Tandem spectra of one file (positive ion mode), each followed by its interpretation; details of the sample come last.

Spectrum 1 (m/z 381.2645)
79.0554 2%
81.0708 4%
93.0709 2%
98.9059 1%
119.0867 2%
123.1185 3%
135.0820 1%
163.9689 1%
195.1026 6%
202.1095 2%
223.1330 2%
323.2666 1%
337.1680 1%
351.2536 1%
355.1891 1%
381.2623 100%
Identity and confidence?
Precursor loses CH2O to 351.2536. C22H37O5+; most likely C22H36O5 as [M+H]+. No structure assigned. A better scan would help confirm this. Confidence 0.70. tR 3.5 min.
Ranked candidates for C22H36O5 [M+H]+: Limaprost, CCCCC(C)CC(O)C=CC1C(O)CC(=O)C1CCCCC=CC(=O)O, p=0.24; Prostalene, CCCCCC(C)(O)C=CC1C(O)CC(O)C1CC=C=CCCC(=O)OC, p=0.03; none of these, p=0.73

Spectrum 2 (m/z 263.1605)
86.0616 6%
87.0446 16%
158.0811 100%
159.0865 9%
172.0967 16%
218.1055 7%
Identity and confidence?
Precursor loses C3H9NO2 to 172.0967. Best ion formula, uncertain: C11H23N2O5+. A better scan would help confirm this. Confidence 0.78. tR 3.5 min.

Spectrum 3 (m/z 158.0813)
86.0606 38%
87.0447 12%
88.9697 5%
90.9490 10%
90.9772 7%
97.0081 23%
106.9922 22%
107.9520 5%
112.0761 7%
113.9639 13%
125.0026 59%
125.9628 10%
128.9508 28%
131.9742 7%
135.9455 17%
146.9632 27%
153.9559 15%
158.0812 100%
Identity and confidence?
Precursor loses CH2O2 to 112.0761. Composition C7H12NO3+; not identified further. Another ion of the same compound would help confirm this. Much of the strong signal is not assigned to this ion. tR 3.7 min.

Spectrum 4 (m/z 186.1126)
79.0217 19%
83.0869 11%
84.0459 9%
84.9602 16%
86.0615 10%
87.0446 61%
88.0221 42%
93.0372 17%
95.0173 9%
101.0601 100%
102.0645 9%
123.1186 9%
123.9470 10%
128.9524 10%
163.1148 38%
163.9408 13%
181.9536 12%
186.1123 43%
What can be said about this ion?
Main product ions: 101.0601 C5H9O2+, 87.0446 C4H7O2+. Best ion formula, uncertain: C9H16NO3+. tR 3.5 min.

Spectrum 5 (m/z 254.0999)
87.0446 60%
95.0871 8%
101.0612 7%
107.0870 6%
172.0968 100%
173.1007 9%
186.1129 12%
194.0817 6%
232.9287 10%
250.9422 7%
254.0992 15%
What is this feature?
Main product ions: 194.0817 C10H12NO3+, 186.1129 C9H16NO3+, 172.0968 C8H14NO3+, 87.0446 C4H7O2+. Tentatively 2-[acetyl(2-acetyloxyethyl)amino]ethyl acetate, CC(=O)OCCN(CCOC(C)=O)C(C)=O (C10H17NO5, [M+Na]+). Confidence 0.63. tR 3.7 min.
Ranked candidates for C10H17NO5 [M+Na]+: 2-[acetyl(2-acetyloxyethyl)amino]ethyl acetate, CC(=O)OCCN(CCOC(C)=O)C(C)=O, p=0.63; none of these, p=0.37

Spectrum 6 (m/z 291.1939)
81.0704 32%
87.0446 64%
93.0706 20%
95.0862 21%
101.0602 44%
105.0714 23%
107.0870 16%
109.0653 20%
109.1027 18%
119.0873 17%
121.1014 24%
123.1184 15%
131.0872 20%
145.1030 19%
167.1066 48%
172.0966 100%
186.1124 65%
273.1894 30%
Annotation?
Peaks explained: 167.1066 C10H15O2+, 121.1014 C9H13+, 101.0602 C5H9O2+, 95.0862 C7H11+, 87.0446 C4H7O2+, 81.0704 C6H9+. Best ion formula, uncertain: C18H27O3+. Much of the strong signal is not assigned to this ion. tR 3.5 min.

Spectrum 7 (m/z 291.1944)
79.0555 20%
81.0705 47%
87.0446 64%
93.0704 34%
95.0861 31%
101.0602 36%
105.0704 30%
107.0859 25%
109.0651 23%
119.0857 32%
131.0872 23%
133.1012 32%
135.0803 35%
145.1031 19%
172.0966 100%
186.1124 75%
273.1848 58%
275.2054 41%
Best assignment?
Precursor loses H2O to 273.1848. By mass alone: 101.0602 C5H9O2+, 87.0446 C4H7O2+, 81.0705 C6H9+. tR 3.7 min.

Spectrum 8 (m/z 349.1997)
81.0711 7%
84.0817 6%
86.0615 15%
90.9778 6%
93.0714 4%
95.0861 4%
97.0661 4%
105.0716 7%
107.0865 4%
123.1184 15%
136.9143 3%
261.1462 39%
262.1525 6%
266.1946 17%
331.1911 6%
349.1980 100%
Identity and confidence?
Precursor loses H2O to 331.1911. By mass alone: 107.0865 C8H11+, 95.0861 C7H11+, 84.0817 C5H10N+. tR 3.5 min.

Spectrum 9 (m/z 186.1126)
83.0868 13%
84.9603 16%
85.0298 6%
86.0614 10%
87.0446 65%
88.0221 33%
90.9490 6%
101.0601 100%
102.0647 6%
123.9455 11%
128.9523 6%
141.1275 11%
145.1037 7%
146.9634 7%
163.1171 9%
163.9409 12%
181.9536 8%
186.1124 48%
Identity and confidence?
Best ion formula, uncertain: C9H16NO3+. Confidence 0.78. tR 3.7 min.

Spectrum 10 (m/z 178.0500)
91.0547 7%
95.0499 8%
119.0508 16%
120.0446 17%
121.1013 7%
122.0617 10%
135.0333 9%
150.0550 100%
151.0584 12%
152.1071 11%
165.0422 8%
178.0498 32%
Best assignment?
Precursor loses CO to 150.0550. C9H8NO3+; most likely C9H7NO3 as [M+H]+. No structure assigned. Confidence 0.86. tR 3.5 min.

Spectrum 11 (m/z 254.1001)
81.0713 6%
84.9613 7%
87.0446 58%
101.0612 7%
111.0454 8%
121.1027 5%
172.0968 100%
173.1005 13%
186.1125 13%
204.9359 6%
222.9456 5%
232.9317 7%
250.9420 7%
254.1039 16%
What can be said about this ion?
Tentatively 2-[acetyl(2-acetyloxyethyl)amino]ethyl acetate, CC(=O)OCCN(CCOC(C)=O)C(C)=O (C10H17NO5, [M+Na]+). Confidence 0.61. tR 3.5 min.
Ranked candidates for C10H17NO5 [M+Na]+: 2-[acetyl(2-acetyloxyethyl)amino]ethyl acetate, CC(=O)OCCN(CCOC(C)=O)C(C)=O, p=0.61; none of these, p=0.39

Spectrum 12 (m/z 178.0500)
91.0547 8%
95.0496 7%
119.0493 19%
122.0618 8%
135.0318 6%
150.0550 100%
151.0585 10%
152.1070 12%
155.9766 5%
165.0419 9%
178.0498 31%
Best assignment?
Precursor loses CO to 150.0550. C9H8NO3+; most likely C9H7NO3 as [M+H]+. No structure assigned. Confidence 0.86. tR 3.6 min.

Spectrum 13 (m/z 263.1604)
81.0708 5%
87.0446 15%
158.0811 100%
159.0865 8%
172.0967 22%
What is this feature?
Precursor loses C3H9NO2 to 172.0967. Best ion formula, uncertain: C11H23N2O5+. Confidence 0.80. tR 3.6 min.
Ranked candidates: NCCOCCOCCNC(=O)CCCC(=O)O as [M+H]+, p=0.06; 2-(butanoylamino)-5-ethoxy-5-oxopentanoic acid, CCCC(=O)NC(CCC(=O)OCC)C(=O)O as [M+NH4]+, p=0.06; none of these, p=0.88

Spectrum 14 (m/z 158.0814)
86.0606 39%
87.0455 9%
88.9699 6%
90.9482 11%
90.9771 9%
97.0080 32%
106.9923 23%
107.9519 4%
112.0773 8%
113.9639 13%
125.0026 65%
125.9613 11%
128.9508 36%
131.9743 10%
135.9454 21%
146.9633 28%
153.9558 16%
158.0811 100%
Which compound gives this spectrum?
Precursor loses CH2O2 to 112.0773. Composition C7H12NO3+; not identified further. Another ion of the same compound would help confirm this. Much of the strong signal is not assigned to this ion. tR 3.5 min.

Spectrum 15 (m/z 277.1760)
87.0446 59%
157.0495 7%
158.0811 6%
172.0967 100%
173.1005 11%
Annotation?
Fragments: 172.0967 C8H14NO3+, 87.0446 C4H7O2+. Best ion formula, uncertain: C12H25N2O5+. Confidence 0.90. tR 3.5 min.

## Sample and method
Organism or sample type: Zea mays
Instrument: Q-Exactive
Study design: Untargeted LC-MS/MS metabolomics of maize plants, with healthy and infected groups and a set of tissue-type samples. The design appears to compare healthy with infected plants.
Health: infected
Method: Q-Exactive LC-MS/MS
Project: 3D-Maize I
